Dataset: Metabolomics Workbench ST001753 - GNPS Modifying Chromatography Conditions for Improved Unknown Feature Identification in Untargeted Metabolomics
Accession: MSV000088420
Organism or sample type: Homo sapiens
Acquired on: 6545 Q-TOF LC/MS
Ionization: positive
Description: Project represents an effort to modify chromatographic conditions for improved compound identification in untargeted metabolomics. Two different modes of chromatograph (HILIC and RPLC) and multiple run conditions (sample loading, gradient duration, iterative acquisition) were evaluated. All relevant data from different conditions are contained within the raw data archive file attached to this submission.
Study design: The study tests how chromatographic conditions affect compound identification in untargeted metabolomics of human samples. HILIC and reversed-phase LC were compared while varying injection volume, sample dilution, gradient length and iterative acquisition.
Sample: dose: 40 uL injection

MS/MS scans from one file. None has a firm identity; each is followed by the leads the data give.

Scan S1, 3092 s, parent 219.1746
1) 43.0180 [20]
2) 55.0543 [18]
3) 56.9650 [16]
4) 69.0698 [33] C5H9+
5) 79.0541 [17]
6) 81.0694 [17]
7) 105.0688 [19]
8) 107.0840 [21]
9) 119.0834 [42]
10) 121.1018 [103] C9H13+ (loss of C6H10O)
11) 127.0513 [18]
12) 133.1015 [70] C10H13+ (loss of C5H10O)
13) 142.9816 [26]
14) 143.0842 [29]
15) 147.0811 [20]
16) 147.1151 [57]
17) 159.1143 [23]
18) 161.0944 [18]
19) 161.1326 [82] C12H17+ (loss of C3H6O)
20) 163.1097 [17]
21) 175.1124 [20]
22) 175.1473 [55] C13H19+ (loss of C2H4O)
23) 187.1121 [27]
24) 188.1185 [23]
25) 203.1427 [758] C14H19O+ (loss of CH4)
26) 219.1741 [1000] C15H23O+ (precursor)
Annotation: Tentatively 3,5-Di-tert-butyl-4-hydroxybenzyl alcohol, CC(C)(C)c1cc(CO)cc(C(C)(C)C)c1O (C15H24O2, [M+H-H2O]+). (p = 0.65).
Chance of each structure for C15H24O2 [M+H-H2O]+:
- 65% 3,5-Di-tert-butyl-4-hydroxybenzyl alcohol, CC(C)(C)c1cc(CO)cc(C(C)(C)C)c1O
- 3% 2,6-di-tert-butyl-4-methoxyphenol, COc1cc(C(C)(C)C)c(O)c(C(C)(C)C)c1
- 32% none of these

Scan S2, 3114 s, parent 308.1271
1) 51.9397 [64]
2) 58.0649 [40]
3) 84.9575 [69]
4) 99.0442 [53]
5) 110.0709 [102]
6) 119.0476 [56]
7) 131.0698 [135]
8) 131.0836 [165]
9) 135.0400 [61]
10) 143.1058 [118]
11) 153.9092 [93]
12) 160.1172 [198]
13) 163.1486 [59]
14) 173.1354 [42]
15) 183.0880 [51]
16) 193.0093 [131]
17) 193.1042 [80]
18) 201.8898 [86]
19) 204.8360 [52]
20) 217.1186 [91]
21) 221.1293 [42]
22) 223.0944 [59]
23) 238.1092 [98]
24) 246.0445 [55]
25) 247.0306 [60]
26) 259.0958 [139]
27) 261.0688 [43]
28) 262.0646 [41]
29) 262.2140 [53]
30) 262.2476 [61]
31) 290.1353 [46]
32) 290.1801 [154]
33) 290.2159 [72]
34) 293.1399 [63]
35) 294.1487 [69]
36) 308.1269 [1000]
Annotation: Fragments with one fitting formula: 131.0698 C6H11O3+, 110.0709 C5H8N3+, 99.0442 C5H7O2+, 58.0649 C3H8N+. Commonly read as 110.0709 (histidine immonium), though other structures fit.

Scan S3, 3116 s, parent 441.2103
1) 85.0631 [23]
2) 95.0842 [26]
3) 109.0637 [34]
4) 114.9997 [47] C2H4NaO4+
5) 123.0791 [24]
6) 124.0709 [25]
7) 137.0947 [32]
8) 138.9180 [27]
9) 151.0402 [44]
10) 157.0842 [42] C6H14NaO3+
11) 162.1096 [43]
12) 181.0118 [83]
13) 181.0852 [25]
14) 199.0204 [104] C6H8NaO6+
15) 201.0021 [31]
16) 211.1497 [42]
17) 217.0308 [174] C6H10NaO7+
18) 224.0925 [42]
19) 227.0497 [26]
20) 235.1269 [40]
21) 239.1808 [27]
22) 247.1675 [168] C14H24NaO2+
23) 248.1734 [54]
24) 265.1768 [1000] C14H26NaO3+
25) 266.1807 [89]
26) 269.1336 [29]
27) 269.9381 [24]
28) 295.0868 [33]
29) 307.1860 [39]
30) 316.2096 [27]
31) 369.3027 [25]
32) 395.1682 [36]
33) 395.2201 [27]
34) 407.2150 [24]
35) 409.2538 [27]
36) 424.1928 [23]
Annotation: Likely formula C20H34O9 ([M+Na]+, ion C20H34NaO9+). (p = 0.89)

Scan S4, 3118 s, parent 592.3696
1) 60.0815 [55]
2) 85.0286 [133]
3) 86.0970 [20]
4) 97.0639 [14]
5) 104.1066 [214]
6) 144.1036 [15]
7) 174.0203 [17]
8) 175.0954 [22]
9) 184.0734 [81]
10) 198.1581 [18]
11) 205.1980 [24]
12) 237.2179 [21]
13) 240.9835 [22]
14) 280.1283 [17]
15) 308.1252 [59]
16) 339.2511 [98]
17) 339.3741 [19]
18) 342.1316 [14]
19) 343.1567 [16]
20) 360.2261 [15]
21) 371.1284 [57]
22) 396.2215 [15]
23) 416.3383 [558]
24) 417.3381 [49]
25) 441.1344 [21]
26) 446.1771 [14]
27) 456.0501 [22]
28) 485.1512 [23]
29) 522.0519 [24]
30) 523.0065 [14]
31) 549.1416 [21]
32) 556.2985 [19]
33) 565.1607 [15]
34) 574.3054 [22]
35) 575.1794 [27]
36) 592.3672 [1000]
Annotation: Fragments with one fitting formula: 104.1066 C5H14NO+, 85.0286 C4H5O2+. Commonly read as 104.1066 (choline), 85.0286 (the acylcarnitine marker), though other structures fit.

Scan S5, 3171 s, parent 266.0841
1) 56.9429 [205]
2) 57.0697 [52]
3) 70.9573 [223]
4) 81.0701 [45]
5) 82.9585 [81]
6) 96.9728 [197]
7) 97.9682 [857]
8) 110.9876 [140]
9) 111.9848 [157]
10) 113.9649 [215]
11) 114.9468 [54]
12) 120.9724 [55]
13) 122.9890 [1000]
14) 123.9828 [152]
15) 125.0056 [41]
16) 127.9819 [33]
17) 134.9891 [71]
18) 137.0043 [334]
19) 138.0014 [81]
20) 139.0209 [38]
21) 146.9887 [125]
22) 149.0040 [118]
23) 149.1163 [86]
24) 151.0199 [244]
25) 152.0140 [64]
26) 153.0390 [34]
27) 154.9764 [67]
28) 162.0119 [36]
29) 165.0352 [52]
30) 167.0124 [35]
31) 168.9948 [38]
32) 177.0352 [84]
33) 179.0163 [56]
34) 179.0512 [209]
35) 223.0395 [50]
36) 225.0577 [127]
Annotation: Fragments with one fitting formula: 57.0697 C4H9+.

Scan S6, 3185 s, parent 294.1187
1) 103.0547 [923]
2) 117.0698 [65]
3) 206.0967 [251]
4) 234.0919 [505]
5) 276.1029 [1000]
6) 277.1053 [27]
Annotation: Unknown.

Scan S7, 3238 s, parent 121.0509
1) 41.0395 [22]
2) 51.0231 [18]
3) 52.0183 [38] C3H2N+ (loss of C2H3N3)
4) 67.0294 [208] C3H3N2+ (loss of C2H2N2)
5) 67.0547 [52]
6) 77.0384 [65]
7) 79.0535 [33]
8) 91.0551 [23]
9) 93.0614 [17]
10) 94.0401 [705] C4H4N3+ (loss of HCN)
11) 105.0676 [22]
12) 121.0505 [1000] C5H5N4+ (precursor)
Annotation: Likely Purine, c1ncc2nc[nH]c2n1 (C5H4N4, [M+H]+). (p = 0.84).
Chance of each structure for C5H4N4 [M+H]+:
- 84% Purine, c1ncc2nc[nH]c2n1
- 16% none of these

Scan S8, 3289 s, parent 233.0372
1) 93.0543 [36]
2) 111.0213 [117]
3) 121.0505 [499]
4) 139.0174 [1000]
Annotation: Likely formula C13H9ClO2 ([M+H]+, ion C13H10ClO2+). A better scan would help confirm this. (p = 0.89)

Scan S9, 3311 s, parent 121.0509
1) 43.0289 [21]
2) 44.9919 [14]
3) 52.0187 [24] C3H2N+ (loss of C2H3N3)
4) 65.0378 [27]
5) 67.0292 [196] C3H3N2+ (loss of C2H2N2)
6) 67.0533 [18]
7) 77.0138 [14]
8) 77.0389 [64]
9) 79.0542 [70]
10) 91.0546 [53]
11) 93.0700 [13]
12) 94.0402 [590] C4H4N3+ (loss of HCN)
13) 103.0522 [12]
14) 121.0505 [1000] C5H5N4+ (precursor)
Annotation: Likely Purine, c1ncc2nc[nH]c2n1 (C5H4N4, [M+H]+). (p = 0.84).
Chance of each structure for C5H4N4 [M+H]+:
- 84% Purine, c1ncc2nc[nH]c2n1
- 16% none of these

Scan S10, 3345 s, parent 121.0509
1) 43.0297 [18]
2) 52.0182 [23] C3H2N+ (loss of C2H3N3)
3) 67.0295 [234] C3H3N2+ (loss of C2H2N2)
4) 77.0134 [12]
5) 77.0382 [101]
6) 79.0533 [48]
7) 81.0689 [12]
8) 91.0536 [53]
9) 94.0399 [566] C4H4N3+ (loss of HCN)
10) 103.0542 [15]
11) 105.0689 [28]
12) 119.0852 [12]
13) 121.0507 [1000] C5H5N4+ (precursor)
Annotation: Tentatively Purine, c1ncc2nc[nH]c2n1 (C5H4N4, [M+H]+). The call may need more than this one scan. (p = 0.59).
Chance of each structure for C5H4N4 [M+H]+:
- 59% Purine, c1ncc2nc[nH]c2n1
- 41% none of these

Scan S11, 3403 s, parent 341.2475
1) 81.0697 [55] C6H9+
2) 91.0537 [43] C7H7+
3) 93.0688 [101] C7H9+
4) 95.0853 [61] C7H11+
5) 105.0680 [92]
6) 107.0854 [83] C8H11+
7) 109.1001 [83] C8H13+
8) 119.0846 [109] C9H11+
9) 131.0854 [58] C10H11+
10) 133.1011 [53] C10H13+
11) 135.1172 [104] C10H15+
12) 145.1015 [136] C11H13+
13) 147.1158 [79] C11H15+
14) 157.1023 [64]
15) 159.1155 [89]
16) 161.1337 [65]
17) 169.0985 [57]
18) 171.1164 [122] C13H15+
19) 173.1304 [70]
20) 179.1040 [45]
21) 185.1312 [77]
22) 187.1478 [96] C14H19+
23) 199.1469 [62] C15H19+
24) 213.1258 [101]
25) 213.1635 [87] C16H21+
26) 227.1790 [51] C17H23+
27) 231.1363 [89]
28) 233.1535 [52] C15H21O2+
29) 245.1541 [67] C16H21O2+ (loss of C7H12)
30) 247.1682 [59] C16H23O2+ (loss of C7H10)
31) 254.2002 [68]
32) 279.2100 [47] C21H27+ (loss of C2H6O2)
33) 281.2267 [195] C21H29+ (loss of C2H4O2)
34) 305.2260 [56] C23H29+ (loss of 2 H2O)
35) 323.2381 [125]
36) 341.2468 [1000] C23H33O2+ (precursor)
Annotation: Likely formula C23H36O4 ([M+H-2H2O]+, ion C23H33O2+). (p = 0.84).
Chance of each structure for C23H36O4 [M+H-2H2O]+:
- 8% CC(CC(=O)O)C1CCC2C3C=CC4CC(O)CCC4(C)C3CC(O)C12C
- 3% CC(CC(=O)O)C1C=CC2C3C(O)CC4CC(O)CCC4(C)C3CCC12C (in silico)
- 89% none of these

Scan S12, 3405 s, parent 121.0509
1) 43.0296 [20]
2) 52.0183 [44] C3H2N+ (loss of C2H3N3)
3) 65.0396 [20]
4) 67.0290 [181] C3H3N2+ (loss of C2H2N2)
5) 67.0546 [15]
6) 69.0456 [16]
7) 77.0140 [18]
8) 77.0388 [88]
9) 79.0535 [45]
10) 91.0542 [37]
11) 93.0693 [27]
12) 94.0399 [677] C4H4N3+ (loss of HCN)
13) 104.0243 [14]
14) 105.0698 [28]
15) 121.0505 [1000] C5H5N4+ (precursor)
Annotation: Likely Purine, c1ncc2nc[nH]c2n1 (C5H4N4, [M+H]+). (p = 0.84).
Chance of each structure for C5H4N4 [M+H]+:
- 84% Purine, c1ncc2nc[nH]c2n1
- 16% none of these

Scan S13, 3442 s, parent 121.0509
1) 43.0296 [49]
2) 52.0179 [41] C3H2N+ (loss of C2H3N3)
3) 55.0172 [13]
4) 55.0548 [23]
5) 65.0390 [15]
6) 67.0290 [213] C3H3N2+ (loss of C2H2N2)
7) 77.0381 [59]
8) 79.0542 [29]
9) 91.0543 [14]
10) 93.0694 [25]
11) 94.0397 [540] C4H4N3+ (loss of HCN)
12) 121.0508 [1000] C5H5N4+ (precursor)
Annotation: Likely Purine, c1ncc2nc[nH]c2n1 (C5H4N4, [M+H]+). (p = 0.85).
Chance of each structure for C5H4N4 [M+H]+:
- 85% Purine, c1ncc2nc[nH]c2n1
- 15% none of these

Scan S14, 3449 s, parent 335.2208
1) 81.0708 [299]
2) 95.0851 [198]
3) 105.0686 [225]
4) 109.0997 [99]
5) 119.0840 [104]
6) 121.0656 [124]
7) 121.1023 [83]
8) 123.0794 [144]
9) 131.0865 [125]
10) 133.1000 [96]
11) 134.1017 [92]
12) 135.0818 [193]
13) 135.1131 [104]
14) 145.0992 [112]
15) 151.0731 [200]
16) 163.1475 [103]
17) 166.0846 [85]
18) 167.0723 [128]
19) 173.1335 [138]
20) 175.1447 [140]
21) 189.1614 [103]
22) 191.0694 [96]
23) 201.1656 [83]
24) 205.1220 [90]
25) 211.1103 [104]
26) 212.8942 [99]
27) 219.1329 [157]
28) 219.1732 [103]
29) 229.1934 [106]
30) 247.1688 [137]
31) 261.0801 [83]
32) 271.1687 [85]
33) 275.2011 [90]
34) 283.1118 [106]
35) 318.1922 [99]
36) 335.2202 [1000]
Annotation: Tentative composition C20H31O4+.

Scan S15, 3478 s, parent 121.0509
1) 43.0295 [20]
2) 52.0182 [32] C3H2N+ (loss of C2H3N3)
3) 55.0185 [16]
4) 55.0539 [19]
5) 65.0389 [19]
6) 67.0291 [248] C3H3N2+ (loss of C2H2N2)
7) 67.0540 [29]
8) 77.0386 [117]
9) 79.0542 [38]
10) 91.0555 [35]
11) 93.0690 [14]
12) 94.0402 [625] C4H4N3+ (loss of HCN)
13) 105.0694 [14]
14) 121.0506 [1000] C5H5N4+ (precursor)
Annotation: Likely Purine, c1ncc2nc[nH]c2n1 (C5H4N4, [M+H]+). (p = 0.85).
Chance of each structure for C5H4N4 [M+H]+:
- 85% Purine, c1ncc2nc[nH]c2n1
- 15% none of these

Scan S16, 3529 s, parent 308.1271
1) 103.0541 [619] C8H7+
2) 206.0963 [122] C15H12N+
3) 220.0562 [21]
4) 234.0915 [467] C16H12NO+ (loss of C3H6O2)
5) 235.0977 [21]
6) 276.1020 [1000] C18H14NO2+ (loss of CH4O)
7) 277.1037 [45]
8) 308.1255 [211] C19H18NO3+ (precursor)
Annotation: Likely formula C19H17NO3 ([M+H]+, ion C19H18NO3+). (p = 0.77)
